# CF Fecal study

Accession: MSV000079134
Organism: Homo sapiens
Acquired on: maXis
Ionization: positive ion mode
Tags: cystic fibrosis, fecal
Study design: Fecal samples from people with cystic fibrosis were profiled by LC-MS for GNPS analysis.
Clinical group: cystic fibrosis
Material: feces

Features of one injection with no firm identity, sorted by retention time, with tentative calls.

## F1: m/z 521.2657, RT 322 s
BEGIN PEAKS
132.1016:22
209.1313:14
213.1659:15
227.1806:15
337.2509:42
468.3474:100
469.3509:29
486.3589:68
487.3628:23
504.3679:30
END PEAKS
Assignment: Unknown.

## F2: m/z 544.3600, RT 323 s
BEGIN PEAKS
162.1113:33 <C7H16NO3+>
163.1162:6
413.2676:10
414.2657:4
430.2918:4
431.2720:6
506.3296:4
507.3328:6
526.3444:8
544.3597:100 <C30H51NNaO6+ precursor>
END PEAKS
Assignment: [M+Na]+ of C30H51NO6; probably Leucocholic acid, CC(C)CC(NC(=O)CCC(C)C1CCC2C3C(O)CC4CC(O)CCC4(C)C3CC(O)C12C)C(=O)O or a near isomer. Class: Steroids and steroid derivatives. This ion alone may not settle the call. (p = 0.83)

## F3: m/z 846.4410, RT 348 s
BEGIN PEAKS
119.0852:41 <C9H11+>
129.0563:8
135.0799:28 <C9H11O+>
147.0656:5 <C6H11O4+>
281.1369:12 <C15H21O5+>
415.2112:100 <C24H31O6+>
416.2135:22
432.2376:29 <C24H34NO6+>
433.2433:11
437.1927:80 <C26H29O6+>
END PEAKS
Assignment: Best ion formula, uncertain: C48H64NO12+. This ion alone may not settle the call. (p = 0.74)
